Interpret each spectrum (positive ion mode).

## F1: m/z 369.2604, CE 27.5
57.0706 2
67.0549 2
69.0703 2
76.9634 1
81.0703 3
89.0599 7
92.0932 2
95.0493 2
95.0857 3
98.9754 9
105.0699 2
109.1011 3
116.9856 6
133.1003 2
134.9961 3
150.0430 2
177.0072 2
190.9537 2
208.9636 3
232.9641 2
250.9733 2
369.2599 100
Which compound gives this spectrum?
By mass alone: 109.1011 C8H13+, 105.0699 C8H9+, 95.0857 C7H11+, 95.0493 C6H7O+, 89.0599 C4H9O2+, 81.0703 C6H9+, 69.0703 C5H9+. Often a marker: 89.0599 (polyethylene glycol unit); isomers are possible.

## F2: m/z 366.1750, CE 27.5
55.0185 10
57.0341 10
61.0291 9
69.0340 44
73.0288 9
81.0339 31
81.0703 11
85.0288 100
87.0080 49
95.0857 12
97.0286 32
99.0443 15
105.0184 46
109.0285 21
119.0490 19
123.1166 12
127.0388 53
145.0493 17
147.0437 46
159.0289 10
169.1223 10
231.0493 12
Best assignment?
[M+NH4]+ of C15H24O9; a weak lead is CCC=CCCOC1OC(COC(=O)CC(=O)O)C(O)C(O)C1O or something close to it.
Candidates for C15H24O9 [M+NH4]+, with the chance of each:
CCC=CCCOC1OC(COC(=O)CC(=O)O)C(O)C(O)C1O, p=43%
something else, p=57%
Peak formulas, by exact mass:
169.1223 C10H17O2+
159.0289 C6H7O5+
147.0437 C9H7O2+
145.0493 C6H9O4+
127.0388 C6H7O3+
123.1166 C9H15+
119.0490 C8H7O+
109.0285 C6H5O2+
105.0184 C3H5O4+
99.0443 C5H7O2+
97.0286 C5H5O2+
95.0857 C7H11+
87.0080 C3H3O3+
85.0288 C4H5O2+
81.0703 C6H9+
81.0339 C5H5O+
73.0288 C3H5O2+
69.0340 C4H5O+
61.0291 C2H5O2+
57.0341 C3H5O+
55.0185 C3H3O+

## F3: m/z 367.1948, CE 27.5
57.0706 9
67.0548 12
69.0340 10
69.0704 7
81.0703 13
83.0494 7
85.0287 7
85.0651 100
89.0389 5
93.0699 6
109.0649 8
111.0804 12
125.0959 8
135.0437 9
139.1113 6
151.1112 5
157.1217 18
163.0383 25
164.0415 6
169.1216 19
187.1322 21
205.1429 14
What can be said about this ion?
Tentative composition C16H31O9+.
Peak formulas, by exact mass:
205.1429 C10H21O4+
187.1322 C10H19O3+
169.1216 C10H17O2+
163.0383 C9H7O3+
157.1217 C9H17O2+
151.1112 C10H15O+
139.1113 C9H15O+
135.0437 C8H7O2+
125.0959 C8H13O+
111.0804 C7H11O+
109.0649 C7H9O+
93.0699 C7H9+
89.0389 C7H5+
85.0651 C5H9O+
85.0287 C4H5O2+
83.0494 C5H7O+
81.0703 C6H9+
69.0704 C5H9+
69.0340 C4H5O+
67.0548 C5H7+
57.0706 C4H9+

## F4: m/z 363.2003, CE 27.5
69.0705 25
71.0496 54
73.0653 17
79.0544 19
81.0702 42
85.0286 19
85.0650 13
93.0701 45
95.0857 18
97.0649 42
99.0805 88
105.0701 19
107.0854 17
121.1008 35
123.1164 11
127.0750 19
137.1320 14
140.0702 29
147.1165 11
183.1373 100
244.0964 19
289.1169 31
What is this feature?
Tentative composition C17H31O8+.
Peak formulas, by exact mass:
183.1373 C11H19O2+
147.1165 C11H15+
137.1320 C10H17+
127.0750 C7H11O2+
123.1164 C9H15+
121.1008 C9H13+
107.0854 C8H11+
105.0701 C8H9+
99.0805 C6H11O+
97.0649 C6H9O+
95.0857 C7H11+
93.0701 C7H9+
85.0650 C5H9O+
85.0286 C4H5O2+
81.0702 C6H9+
79.0544 C6H7+
73.0653 C4H9O+
71.0496 C4H7O+
69.0705 C5H9+

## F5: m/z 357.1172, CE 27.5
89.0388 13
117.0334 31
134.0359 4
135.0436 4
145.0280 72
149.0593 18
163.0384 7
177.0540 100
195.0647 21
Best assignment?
[M+H]+ of C16H20O9; probably Feruloyl Hexoside, COc1cc(C=CC(=O)OC2OC(CO)C(O)C(O)C2O)ccc1O or a near isomer.
Candidates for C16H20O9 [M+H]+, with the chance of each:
Feruloyl Hexoside, COc1cc(C=CC(=O)OC2OC(CO)C(O)C(O)C2O)ccc1O, p=12%
COc1cc(C=CC(=O)O)ccc1OC1OC(CO)C(O)C(O)C1O, p=4%
something else, p=84%
Peak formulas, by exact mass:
195.0647 C10H11O4+
177.0540 C10H9O3+
163.0384 C9H7O3+
149.0593 C9H9O2+
145.0280 C9H5O2+
135.0436 C8H7O2+
117.0334 C8H5O+
89.0388 C7H5+

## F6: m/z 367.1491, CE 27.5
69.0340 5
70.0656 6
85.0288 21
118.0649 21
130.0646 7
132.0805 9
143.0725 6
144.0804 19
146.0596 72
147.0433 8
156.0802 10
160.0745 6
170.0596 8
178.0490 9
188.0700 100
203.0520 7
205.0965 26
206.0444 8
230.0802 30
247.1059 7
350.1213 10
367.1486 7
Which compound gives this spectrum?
[M+H]+ of C17H22N2O7; a weak lead is 1-beta-D-Glucopyranosyl-L-tryptophan, NC(Cc1cn(C2OC(CO)C(O)C(O)C2O)c2ccccc12)C(=O)O or something close to it.
Candidates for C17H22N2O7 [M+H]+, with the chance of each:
Tryptophan 2-C-mannoside, NC(Cc1c(C2OC(CO)C(O)C(O)C2O)[nH]c2ccccc12)C(=O)O, p=29%
1-beta-D-Glucopyranosyl-L-tryptophan, NC(Cc1cn(C2OC(CO)C(O)C(O)C2O)c2ccccc12)C(=O)O, p=9%
NC(Cc1c[nH]c2ccccc12)C(=O)OC1C(O)OC(CO)C(O)C1O, p=4%
something else, p=58%
Peak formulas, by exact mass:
367.1486 precursor
230.0802 C13H12NO3+
206.0444 C10H8NO4+
205.0965 C11H13N2O2+
188.0700 C11H10NO2+
178.0490 C9H8NO3+
170.0596 C11H8NO+
156.0802 C11H10N+
147.0433 C9H7O2+
146.0596 C9H8NO+
144.0804 C10H10N+
132.0805 C9H10N+
130.0646 C9H8N+
118.0649 C8H8N+
85.0288 C4H5O2+
70.0656 C4H8N+
69.0340 C4H5O+

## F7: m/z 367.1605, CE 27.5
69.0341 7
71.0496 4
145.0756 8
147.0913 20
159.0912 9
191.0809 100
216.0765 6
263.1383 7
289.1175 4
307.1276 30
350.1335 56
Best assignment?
Ion C16H23N4O6+, likely [M+NH4]+ of C16H19N3O6; structure open.
Peak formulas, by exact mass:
350.1335 C16H20N3O6+
307.1276 C15H19N2O5+
289.1175 C15H17N2O4+
263.1383 C14H19N2O3+
216.0765 C11H10N3O2+
191.0809 C10H11N2O2+
159.0912 C10H11N2+
147.0913 C9H11N2+
145.0756 C9H9N2+
71.0496 C4H7O+
69.0341 C4H5O+

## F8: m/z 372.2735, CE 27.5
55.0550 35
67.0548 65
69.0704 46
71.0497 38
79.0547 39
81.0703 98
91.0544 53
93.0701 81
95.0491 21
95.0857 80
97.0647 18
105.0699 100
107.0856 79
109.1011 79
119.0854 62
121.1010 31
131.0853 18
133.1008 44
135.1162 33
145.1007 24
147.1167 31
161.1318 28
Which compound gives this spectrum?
Ion C20H38NO5+, likely [M+NH4]+ of C20H34O5; structure open.
Candidates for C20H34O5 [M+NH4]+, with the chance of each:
CCOC(=O)CCCCCCCC1OC1CC1OC1CC1OC1CC, p=18%
something else, p=82%
Peak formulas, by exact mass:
161.1318 C12H17+
147.1167 C11H15+
145.1007 C11H13+
135.1162 C10H15+
133.1008 C10H13+
131.0853 C10H11+
121.1010 C9H13+
119.0854 C9H11+
109.1011 C8H13+
107.0856 C8H11+
105.0699 C8H9+
97.0647 C6H9O+
95.0857 C7H11+
95.0491 C6H7O+
93.0701 C7H9+
91.0544 C7H7+
81.0703 C6H9+
79.0547 C6H7+
71.0497 C4H7O+
69.0704 C5H9+
67.0548 C5H7+
55.0550 C4H7+

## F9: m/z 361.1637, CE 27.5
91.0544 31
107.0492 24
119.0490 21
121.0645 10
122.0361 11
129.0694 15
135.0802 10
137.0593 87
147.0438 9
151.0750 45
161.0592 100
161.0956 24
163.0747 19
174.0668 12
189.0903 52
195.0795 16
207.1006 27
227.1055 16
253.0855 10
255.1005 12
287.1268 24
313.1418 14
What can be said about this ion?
Ion C20H25O6+, likely [M+H]+ of C20H24O6; structure open.
Candidates, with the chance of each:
Dihydrodehydrodiconiferyl alcohol, COc1cc(C2Oc3c(OC)cc(CCCO)cc3C2CO)ccc1O as [M+H]+, p=23%
COc1cc(C2Oc3c(OC)cc(C(O)C(C)O)cc3C2C)ccc1O as [M+H]+, p=5%
4,7,9,9'-Tetrahydroxy-3,3'-dimethoxy-8-O-4'-neolignan, COc1cc(C(O)C(CO)Oc2ccc(CCCO)cc2OC)ccc1O as [M+H-H2O]+, p=3%
something else, p=69%
Peak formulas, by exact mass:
287.1268 C17H19O4+
255.1005 C16H15O3+
227.1055 C15H15O2+
207.1006 C12H15O3+
195.0795 C14H11O+
189.0903 C12H13O2+
174.0668 C11H10O2+•
163.0747 C10H11O2+
161.0956 C11H13O+
161.0592 C10H9O2+
151.0750 C9H11O2+
147.0438 C9H7O2+
137.0593 C8H9O2+
135.0802 C9H11O+
129.0694 C10H9+
122.0361 C7H6O2+•
121.0645 C8H9O+
119.0490 C8H7O+
107.0492 C7H7O+
91.0544 C7H7+

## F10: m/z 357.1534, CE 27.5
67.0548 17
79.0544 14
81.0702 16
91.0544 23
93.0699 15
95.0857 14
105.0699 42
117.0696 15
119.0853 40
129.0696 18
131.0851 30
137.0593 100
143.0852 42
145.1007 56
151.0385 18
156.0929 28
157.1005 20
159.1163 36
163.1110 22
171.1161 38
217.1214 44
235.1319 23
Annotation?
Ion C17H25O8+, likely [M+H]+ of C17H24O8; structure open.
Peak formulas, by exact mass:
235.1319 C14H19O3+
217.1214 C14H17O2+
171.1161 C13H15+
163.1110 C11H15O+
159.1163 C12H15+
157.1005 C12H13+
156.0929 C12H12+•
151.0385 C8H7O3+
145.1007 C11H13+
143.0852 C11H11+
137.0593 C8H9O2+
131.0851 C10H11+
129.0696 C10H9+
119.0853 C9H11+
117.0696 C9H9+
105.0699 C8H9+
95.0857 C7H11+
93.0699 C7H9+
91.0544 C7H7+
81.0702 C6H9+
79.0544 C6H7+
67.0548 C5H7+

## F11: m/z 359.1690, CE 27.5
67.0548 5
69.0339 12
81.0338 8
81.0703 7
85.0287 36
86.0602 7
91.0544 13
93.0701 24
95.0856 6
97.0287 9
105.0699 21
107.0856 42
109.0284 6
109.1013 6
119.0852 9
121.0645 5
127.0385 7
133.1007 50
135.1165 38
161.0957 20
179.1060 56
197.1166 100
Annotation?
[M+H]+ of C17H26O8; a weak lead is CC1(C)CC(OC2OC(CO)C(O)C(O)C2O)CC2(C)OC(=O)C=C12 or something close to it. Class: Organooxygen compounds.
Candidates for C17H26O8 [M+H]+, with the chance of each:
CC1(C)CC(OC2OC(CO)C(O)C(O)C2O)CC2(C)OC(=O)C=C12, p=59%
something else, p=41%
Peak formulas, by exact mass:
197.1166 C11H17O3+
179.1060 C11H15O2+
161.0957 C11H13O+
135.1165 C10H15+
133.1007 C10H13+
127.0385 C6H7O3+
121.0645 C8H9O+
119.0852 C9H11+
109.1013 C8H13+
109.0284 C6H5O2+
107.0856 C8H11+
105.0699 C8H9+
97.0287 C5H5O2+
95.0856 C7H11+
93.0701 C7H9+
91.0544 C7H7+
85.0287 C4H5O2+
81.0703 C6H9+
81.0338 C5H5O+
69.0339 C4H5O+
67.0548 C5H7+

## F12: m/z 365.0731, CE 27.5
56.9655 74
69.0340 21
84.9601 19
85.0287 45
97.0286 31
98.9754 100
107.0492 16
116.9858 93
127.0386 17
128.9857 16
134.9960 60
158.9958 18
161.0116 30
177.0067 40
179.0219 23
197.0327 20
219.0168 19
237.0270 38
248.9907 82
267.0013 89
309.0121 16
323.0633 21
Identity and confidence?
Losses from the precursor: C2H2O to 323.0633, C4H8 to 309.0121, C6H10O4 to 219.0168. By mass alone: 127.0386 C6H7O3+, 107.0492 C7H7O+, 97.0286 C5H5O2+, 85.0287 C4H5O2+, 69.0340 C4H5O+.

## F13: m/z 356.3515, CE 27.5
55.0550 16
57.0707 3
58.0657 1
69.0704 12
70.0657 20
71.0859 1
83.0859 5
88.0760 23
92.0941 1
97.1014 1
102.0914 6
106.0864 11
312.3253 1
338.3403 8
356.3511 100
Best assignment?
[M+H]+ of C22H45NO2; probably n-oleyldiethanolamine, CCCCCCCCC=CCCCCCCCCN(CCO)CCO or a near isomer.
Candidates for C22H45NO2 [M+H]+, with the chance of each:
n-oleyldiethanolamine, CCCCCCCCC=CCCCCCCCCN(CCO)CCO, p=72%
something else, p=28%
Peak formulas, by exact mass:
356.3511 precursor
338.3403 C22H44NO+
106.0864 C4H12NO2+
102.0914 C5H12NO+
88.0760 C4H10NO+
83.0859 C6H11+
70.0657 C4H8N+
69.0704 C5H9+
57.0707 C4H9+
55.0550 C4H7+

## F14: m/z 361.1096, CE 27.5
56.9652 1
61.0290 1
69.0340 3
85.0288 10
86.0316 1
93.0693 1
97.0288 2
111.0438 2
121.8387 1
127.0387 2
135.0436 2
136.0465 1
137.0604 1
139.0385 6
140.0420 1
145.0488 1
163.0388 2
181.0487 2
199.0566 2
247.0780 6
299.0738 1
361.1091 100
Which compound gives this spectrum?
Formula candidates: C13H22NaO10+ (65% of fragment height); C19H21O5S+ (65% of fragment height). Losses from the precursor: C6H10O5 to 199.0566. By mass alone: 139.0385 C7H7O3+, 127.0387 C6H7O3+, 111.0438 C6H7O2+, 97.0288 C5H5O2+, 93.0693 C7H9+, 85.0288 C4H5O2+, 69.0340 C4H5O+.

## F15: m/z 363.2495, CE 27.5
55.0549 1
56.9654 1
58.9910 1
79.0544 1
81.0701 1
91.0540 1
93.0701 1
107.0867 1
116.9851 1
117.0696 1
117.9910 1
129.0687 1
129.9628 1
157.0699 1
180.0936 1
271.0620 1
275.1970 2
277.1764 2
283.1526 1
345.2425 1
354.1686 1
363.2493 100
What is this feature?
Tentative composition C20H36NaO4+.
Peak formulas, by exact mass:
363.2493 precursor
277.1764 C15H26NaO3+
275.1970 C16H28NaO2+
117.0696 C9H9+
93.0701 C7H9+
91.0540 C7H7+
81.0701 C6H9+
79.0544 C6H7+
55.0549 C4H7+

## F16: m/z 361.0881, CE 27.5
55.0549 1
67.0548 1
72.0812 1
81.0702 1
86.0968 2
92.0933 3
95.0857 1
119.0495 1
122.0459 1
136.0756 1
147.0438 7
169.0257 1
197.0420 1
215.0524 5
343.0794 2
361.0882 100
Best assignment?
By mass alone: 136.0756 C8H10NO+, 95.0857 C7H11+, 86.0968 C5H12N+, 81.0702 C6H9+, 72.0812 C4H10N+. Often a marker: 136.0756 (tyrosine immonium), 86.0968 (leucine or isoleucine immonium); isomers are possible.

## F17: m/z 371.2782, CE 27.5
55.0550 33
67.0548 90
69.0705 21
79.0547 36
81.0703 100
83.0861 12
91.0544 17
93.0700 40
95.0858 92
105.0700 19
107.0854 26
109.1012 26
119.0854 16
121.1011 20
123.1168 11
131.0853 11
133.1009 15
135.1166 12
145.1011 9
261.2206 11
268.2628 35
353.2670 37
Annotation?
The ion is C21H39O5+.
Peak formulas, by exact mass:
353.2670 C21H37O4+
261.2206 C18H29O+
145.1011 C11H13+
135.1166 C10H15+
133.1009 C10H13+
131.0853 C10H11+
123.1168 C9H15+
121.1011 C9H13+
119.0854 C9H11+
109.1012 C8H13+
107.0854 C8H11+
105.0700 C8H9+
95.0858 C7H11+
93.0700 C7H9+
91.0544 C7H7+
83.0861 C6H11+
81.0703 C6H9+
79.0547 C6H7+
69.0705 C5H9+
67.0548 C5H7+
55.0550 C4H7+

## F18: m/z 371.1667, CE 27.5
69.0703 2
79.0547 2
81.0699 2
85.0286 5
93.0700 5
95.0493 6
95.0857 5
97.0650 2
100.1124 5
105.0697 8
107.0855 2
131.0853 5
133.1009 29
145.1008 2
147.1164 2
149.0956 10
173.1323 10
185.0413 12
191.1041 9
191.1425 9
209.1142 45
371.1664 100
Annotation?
Losses from the precursor: C6H10O5 to 209.1142, C6H12O6 to 191.1041. By mass alone: 173.1323 C13H17+, 149.0956 C10H13O+, 147.1164 C11H15+, 145.1008 C11H13+, 133.1009 C10H13+, 131.0853 C10H11+, 105.0697 C8H9+, 100.1124 C6H14N+, 97.0650 C6H9O+, 95.0857 C7H11+, 95.0493 C6H7O+, 93.0700 C7H9+, 85.0286 C4H5O2+.

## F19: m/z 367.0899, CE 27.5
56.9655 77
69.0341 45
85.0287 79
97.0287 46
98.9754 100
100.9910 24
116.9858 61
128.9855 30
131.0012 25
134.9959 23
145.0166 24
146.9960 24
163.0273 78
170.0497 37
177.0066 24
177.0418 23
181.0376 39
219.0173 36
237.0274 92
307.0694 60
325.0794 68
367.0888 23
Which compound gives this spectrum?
Reads as calcium adduct ion (CaC12H23O10+).

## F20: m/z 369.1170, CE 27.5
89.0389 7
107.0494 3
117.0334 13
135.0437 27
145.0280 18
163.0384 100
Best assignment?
Ion C17H21O9+, likely [M+H]+ of C17H20O9; structure open.
Candidates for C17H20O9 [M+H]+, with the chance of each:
Methyl chlorogenate, COC(=O)C1(O)CC(O)C(O)C(OC(=O)C=Cc2ccc(O)c(O)c2)C1, p=30%
Methyl-4-O-caffeoylquinate, COC(=O)C1(O)CC(O)C(OC(=O)C=Cc2ccc(O)c(O)c2)C(O)C1, p=11%
3-O-caffeoyl-1-methylquinic acid, COC1(C(=O)O)CC(O)C(O)C(OC(=O)C=Cc2ccc(O)c(O)c2)C1, p=7%
COC1(C(=O)O)CC(O)C(OC(=O)C=Cc2ccc(O)c(O)c2)C(O)C1, p=3%
COC1(C(=O)O)CCC(OC(=O)C=Cc2ccc(O)c(O)c2)C(O)C1O, p=3%
something else, p=46%
Peak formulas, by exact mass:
163.0384 C9H7O3+
145.0280 C9H5O2+
135.0437 C8H7O2+
117.0334 C8H5O+
89.0389 C7H5+

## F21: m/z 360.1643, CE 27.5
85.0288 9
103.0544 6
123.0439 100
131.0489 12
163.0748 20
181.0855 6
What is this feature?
[M+NH4]+ of C16H22O8; a weak lead is CC(=O)CCc1ccc(OC2OC(CO)C(O)C(O)C2O)c(O)c1 or something close to it. Class: Organooxygen compounds.
Candidates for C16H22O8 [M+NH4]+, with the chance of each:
Myzodendrone, CC(=O)CCc1ccc(O)c(OC2OC(CO)C(O)C(O)C2O)c1, p=16%
CC(=O)CCc1ccc(OC2OC(CO)C(O)C(O)C2O)c(O)c1, p=8%
something else, p=76%
Peak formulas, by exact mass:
181.0855 C10H13O3+
163.0748 C10H11O2+
131.0489 C9H7O+
123.0439 C7H7O2+
103.0544 C8H7+
85.0288 C4H5O2+

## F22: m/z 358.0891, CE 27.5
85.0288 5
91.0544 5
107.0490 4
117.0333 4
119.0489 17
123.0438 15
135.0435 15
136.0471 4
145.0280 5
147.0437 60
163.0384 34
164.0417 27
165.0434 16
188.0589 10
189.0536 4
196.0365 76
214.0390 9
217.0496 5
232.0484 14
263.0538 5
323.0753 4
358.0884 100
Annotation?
Losses from the precursor: C6H10O5 to 196.0365. By mass alone: 123.0438 C7H7O2+, 107.0490 C7H7O+, 91.0544 C7H7+, 85.0288 C4H5O2+.

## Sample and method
Study organism: Nerium oleander
Instrument: Q Exactive
Dataset: Reference metabolome of Nerium oleander, several tissues, redundant spectra removed
